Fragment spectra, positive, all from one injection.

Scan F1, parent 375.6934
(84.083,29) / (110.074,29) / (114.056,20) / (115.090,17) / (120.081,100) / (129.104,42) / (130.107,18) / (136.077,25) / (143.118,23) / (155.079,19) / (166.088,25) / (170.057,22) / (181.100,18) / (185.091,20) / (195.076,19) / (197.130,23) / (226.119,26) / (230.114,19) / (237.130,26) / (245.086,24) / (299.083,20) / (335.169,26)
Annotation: By mass alone: 129.104 C6H13N2O+, 114.056 C5H8NO2+, 84.083 C5H10N+. Observed at 2.1 min.

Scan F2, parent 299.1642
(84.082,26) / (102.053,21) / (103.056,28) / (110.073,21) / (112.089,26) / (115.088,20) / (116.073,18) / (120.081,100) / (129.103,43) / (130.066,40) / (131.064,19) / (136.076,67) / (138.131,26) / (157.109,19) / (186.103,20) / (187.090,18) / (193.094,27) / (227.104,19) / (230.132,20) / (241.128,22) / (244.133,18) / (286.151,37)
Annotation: By mass alone: 115.088 C5H11N2O+, 84.082 C5H10N+. Observed at 2.1 min.

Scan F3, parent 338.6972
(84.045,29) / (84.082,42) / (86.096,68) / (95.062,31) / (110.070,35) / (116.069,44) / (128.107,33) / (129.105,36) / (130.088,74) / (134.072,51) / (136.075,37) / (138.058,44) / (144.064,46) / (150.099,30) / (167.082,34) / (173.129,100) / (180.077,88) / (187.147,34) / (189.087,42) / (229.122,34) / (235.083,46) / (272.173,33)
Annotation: By mass alone: 130.088 C6H12NO2+, 86.096 C5H12N+, 84.082 C5H10N+, 84.045 C4H6NO+. Observed at 2.2 min.

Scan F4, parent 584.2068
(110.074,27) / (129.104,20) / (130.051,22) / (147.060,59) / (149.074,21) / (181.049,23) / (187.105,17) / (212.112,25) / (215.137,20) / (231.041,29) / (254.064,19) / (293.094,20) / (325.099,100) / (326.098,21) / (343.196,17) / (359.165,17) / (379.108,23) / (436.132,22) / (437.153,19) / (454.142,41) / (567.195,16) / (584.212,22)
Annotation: Ranked ion formulas (unconfirmed): C29H34N3O8S+ 0.18. By mass alone: 129.104 C6H13N2O+. Observed at 2.2 min.

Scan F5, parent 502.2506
(84.083,18) / (86.097,26) [C5H12N+] / (120.081,36) [C8H10N+] / (129.104,34) [C6H13N2O+] / (132.098,18) / (155.085,25) [C12H11+] / (159.078,19) / (169.099,29) [C8H13N2O2+] / (173.054,21) / (173.093,83) [C7H13N2O3+] / (181.099,29) [C9H13N2O2+] / (187.073,20) [C7H11N2O4+] / (187.108,20) [C8H15N2O3+] / (189.086,53) / (197.128,25) [C10H17N2O2+] / (203.103,100) [C8H15N2O4+] / (217.083,35) [C8H13N2O5+] / (240.098,24) [C10H14N3O4+] / (244.132,18) / (263.139,32) [C14H19N2O3+] / (268.096,31) / (314.132,27)
Annotation: Ion C21H36N5O9+, likely [M+H]+ of C21H35N5O9; structure open. A better scan would help confirm this. Estimated probability 0.82. Observed at 2.3 min.

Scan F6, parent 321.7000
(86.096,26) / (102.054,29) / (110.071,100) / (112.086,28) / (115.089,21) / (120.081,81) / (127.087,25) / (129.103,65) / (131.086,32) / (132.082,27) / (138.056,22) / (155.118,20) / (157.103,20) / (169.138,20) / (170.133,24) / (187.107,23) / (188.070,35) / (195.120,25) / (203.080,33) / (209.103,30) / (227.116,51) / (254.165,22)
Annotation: By mass alone: 102.054 C4H8NO2+, 86.096 C5H12N+. Observed at 2.3 min.

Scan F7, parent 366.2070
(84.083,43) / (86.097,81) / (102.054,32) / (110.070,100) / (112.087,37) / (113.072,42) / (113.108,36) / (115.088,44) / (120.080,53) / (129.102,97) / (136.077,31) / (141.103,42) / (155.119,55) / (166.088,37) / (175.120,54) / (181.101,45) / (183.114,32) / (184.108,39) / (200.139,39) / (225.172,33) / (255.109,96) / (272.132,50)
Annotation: By mass alone: 115.088 C5H11N2O+, 113.108 C6H13N2+, 113.072 C5H9N2O+, 102.054 C4H8NO2+, 86.097 C5H12N+. Observed at 2.6 min.

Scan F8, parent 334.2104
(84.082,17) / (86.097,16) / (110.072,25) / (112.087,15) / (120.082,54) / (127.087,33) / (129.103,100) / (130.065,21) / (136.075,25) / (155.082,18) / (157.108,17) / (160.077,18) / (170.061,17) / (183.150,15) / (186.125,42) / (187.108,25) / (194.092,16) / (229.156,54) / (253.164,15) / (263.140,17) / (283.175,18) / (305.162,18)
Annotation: By mass alone: 86.097 C5H12N+, 84.082 C5H10N+. Observed at 2.6 min.

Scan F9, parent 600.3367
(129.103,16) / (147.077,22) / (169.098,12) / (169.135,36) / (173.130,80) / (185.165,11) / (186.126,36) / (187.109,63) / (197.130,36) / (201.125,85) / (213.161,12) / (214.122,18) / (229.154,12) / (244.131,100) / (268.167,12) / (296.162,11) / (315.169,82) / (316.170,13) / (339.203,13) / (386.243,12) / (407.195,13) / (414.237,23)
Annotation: Unknown. Observed at 2.7 min.

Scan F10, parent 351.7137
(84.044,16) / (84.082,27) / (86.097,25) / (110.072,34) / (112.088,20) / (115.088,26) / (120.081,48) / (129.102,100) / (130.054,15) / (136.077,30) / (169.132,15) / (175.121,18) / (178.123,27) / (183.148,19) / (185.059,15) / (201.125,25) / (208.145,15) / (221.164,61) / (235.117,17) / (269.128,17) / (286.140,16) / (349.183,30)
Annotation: By mass alone: 115.088 C5H11N2O+, 86.097 C5H12N+, 84.082 C5H10N+. Observed at 2.7 min.

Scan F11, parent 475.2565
(84.046,14) [C4H6NO+] / (86.098,15) [C5H12N+] / (102.056,16) [C4H8NO2+] / (110.072,26) [C5H8N3+] / (116.071,44) [C5H10NO2+] / (120.082,18) [C8H10N+] / (129.103,32) [C6H13N2O+] / (136.076,64) [C8H10NO+] / (143.119,25) [C7H15N2O+] / (169.135,52) [C9H17N2O+] / (173.093,15) [C7H13N2O3+] / (187.108,30) [C8H15N2O3+] / (197.129,81) [C10H17N2O2+] / (201.125,27) [C9H17N2O3+] / (217.083,14) [C8H13N2O5+] / (217.119,18) [C9H17N2O4+] / (229.098,16) [C13H13N2O2+] / (233.129,100) [C13H17N2O2+] / (234.133,17) / (261.126,46) / (279.135,36) / (376.188,20) [C19H26N3O5+ loss of C5H9NO]
Annotation: Ion C24H35N4O6+, likely [M+H]+ of C24H34N4O6; structure open. Class: Polypeptides. A better scan would help confirm this. Estimated probability 0.90. Observed at 2.9 min.
Candidates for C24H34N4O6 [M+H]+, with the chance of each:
  CC(C)C(N)C(=O)N1CCCC1C(=O)NC(Cc1ccc(O)cc1)C(=O)N1CCCC1C(=O)O (in silico) 15%
  not listed 85%

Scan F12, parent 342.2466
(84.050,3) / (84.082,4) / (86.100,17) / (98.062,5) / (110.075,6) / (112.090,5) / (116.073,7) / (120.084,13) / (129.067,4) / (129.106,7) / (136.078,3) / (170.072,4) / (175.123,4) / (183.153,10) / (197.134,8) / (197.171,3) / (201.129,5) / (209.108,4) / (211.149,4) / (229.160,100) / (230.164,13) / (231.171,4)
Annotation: Ranked ion formulas (unconfirmed): C19H36NO2S+ 0.17. Observed at 3.2 min.

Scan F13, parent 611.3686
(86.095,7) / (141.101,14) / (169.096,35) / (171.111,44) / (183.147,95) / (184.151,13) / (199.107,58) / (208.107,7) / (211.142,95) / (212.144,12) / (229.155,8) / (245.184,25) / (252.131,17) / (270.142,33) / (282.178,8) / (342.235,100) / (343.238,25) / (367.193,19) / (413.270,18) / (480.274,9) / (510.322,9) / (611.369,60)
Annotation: Ranked ion formulas (unconfirmed): C35H51N2O7+ 0.19. By mass alone: 86.095 C5H12N+. Observed at 3.5 min.

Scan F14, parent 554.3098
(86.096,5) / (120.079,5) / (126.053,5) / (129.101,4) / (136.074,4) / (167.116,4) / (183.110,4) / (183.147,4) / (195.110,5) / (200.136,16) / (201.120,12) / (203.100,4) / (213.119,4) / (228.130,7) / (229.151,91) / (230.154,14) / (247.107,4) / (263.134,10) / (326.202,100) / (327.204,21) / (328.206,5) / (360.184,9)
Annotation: Ion formula probably C32H44NO7+. The call may need more than this one scan. Observed at 3.5 min.

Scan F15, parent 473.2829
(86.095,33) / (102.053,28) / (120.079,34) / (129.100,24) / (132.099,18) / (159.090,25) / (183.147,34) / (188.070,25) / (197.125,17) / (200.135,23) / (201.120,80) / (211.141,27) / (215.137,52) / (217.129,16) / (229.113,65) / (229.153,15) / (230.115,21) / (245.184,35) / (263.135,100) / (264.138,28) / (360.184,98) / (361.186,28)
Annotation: By mass alone: 86.095 C5H12N+. Observed at 3.5 min.

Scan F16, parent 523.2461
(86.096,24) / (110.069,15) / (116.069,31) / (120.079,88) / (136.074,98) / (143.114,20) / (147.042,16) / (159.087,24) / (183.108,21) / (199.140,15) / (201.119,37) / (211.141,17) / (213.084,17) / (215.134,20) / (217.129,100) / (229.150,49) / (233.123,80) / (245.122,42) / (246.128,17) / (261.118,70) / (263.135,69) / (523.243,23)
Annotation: Mass differences fit C12H20O10 to 199.140. By mass alone: 116.069 C5H10NO2+, 86.096 C5H12N+. Observed at 3.6 min.

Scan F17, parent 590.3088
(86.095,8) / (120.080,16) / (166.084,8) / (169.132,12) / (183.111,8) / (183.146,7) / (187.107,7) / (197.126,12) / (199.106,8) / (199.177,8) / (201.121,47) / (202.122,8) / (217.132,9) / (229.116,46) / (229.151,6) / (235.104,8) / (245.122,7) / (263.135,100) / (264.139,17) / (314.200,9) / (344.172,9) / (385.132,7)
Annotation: By mass alone: 86.095 C5H12N+. Observed at 3.6 min.

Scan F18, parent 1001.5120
(136.075,32) [C8H10NO+] / (169.132,20) / (197.127,31) / (213.081,20) / (215.134,24) / (244.125,19) / (280.165,19) / (292.126,47) / (310.208,31) / (326.200,26) / (360.195,24) / (421.168,42) / (581.354,64) / (582.359,30) / (607.301,22) / (617.284,37) / (702.380,20) / (730.366,58) / (731.369,37) / (787.382,42) / (788.384,24) / (1001.504,100) [C50H69N10O12+ precursor]
Annotation: Ion C50H69N10O12+, likely [M+H]+ of C50H68N10O12; structure open. Class: Carboxylic acids and derivatives. A better scan would help confirm this. Estimated probability 0.81. Observed at 3.6 min.
Candidates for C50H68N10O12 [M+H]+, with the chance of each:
  CCC(C)C(NC(=O)C1CCCN1C(=O)CNC(=O)C1CCCN1C(=O)C(Cc1ccccc1)NC(=O)C1CCCN1C(=O)C(N)Cc1ccc(O)cc1)C(=O)N1CCCC1C(=O)NC(CC(N)=O)C(=O)O 31%
  not listed 69%

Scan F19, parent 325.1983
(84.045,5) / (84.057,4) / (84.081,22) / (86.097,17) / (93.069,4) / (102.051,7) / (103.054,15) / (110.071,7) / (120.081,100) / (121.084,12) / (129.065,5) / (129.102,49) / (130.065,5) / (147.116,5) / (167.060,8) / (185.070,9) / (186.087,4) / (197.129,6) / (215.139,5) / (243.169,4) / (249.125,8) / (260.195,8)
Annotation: By mass alone: 86.097 C5H12N+, 84.081 C5H10N+. Observed at 3.6 min.

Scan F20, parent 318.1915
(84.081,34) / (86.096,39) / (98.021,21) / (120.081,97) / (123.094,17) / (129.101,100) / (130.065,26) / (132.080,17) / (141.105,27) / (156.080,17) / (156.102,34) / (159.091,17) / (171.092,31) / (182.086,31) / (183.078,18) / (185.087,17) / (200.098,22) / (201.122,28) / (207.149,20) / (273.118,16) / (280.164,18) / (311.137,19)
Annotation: By mass alone: 86.096 C5H12N+, 84.081 C5H10N+. Observed at 3.7 min.

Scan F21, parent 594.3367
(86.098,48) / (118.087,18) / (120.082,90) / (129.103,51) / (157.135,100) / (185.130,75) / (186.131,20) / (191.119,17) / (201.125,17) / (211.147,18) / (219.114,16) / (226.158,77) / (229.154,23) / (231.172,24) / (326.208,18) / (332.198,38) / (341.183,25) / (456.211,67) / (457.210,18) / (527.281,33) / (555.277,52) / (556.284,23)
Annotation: By mass alone: 118.087 C5H12NO2+, 86.098 C5H12N+. Observed at 3.7 min.

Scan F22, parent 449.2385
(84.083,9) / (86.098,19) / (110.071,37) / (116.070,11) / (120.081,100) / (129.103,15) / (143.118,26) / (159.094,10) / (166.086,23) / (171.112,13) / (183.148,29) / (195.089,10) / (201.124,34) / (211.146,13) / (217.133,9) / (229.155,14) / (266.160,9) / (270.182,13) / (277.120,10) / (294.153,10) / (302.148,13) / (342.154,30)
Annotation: By mass alone: 116.070 C5H10NO2+, 86.098 C5H12N+. Observed at 3.9 min.

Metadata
Source given for the study: environmental samples
Acquired on: maXis
Preparation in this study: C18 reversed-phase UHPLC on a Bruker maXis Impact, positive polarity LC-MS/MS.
Setting: cave
Material: bacterial isolate
Title: Cave Bacteria Metabolic Profiling
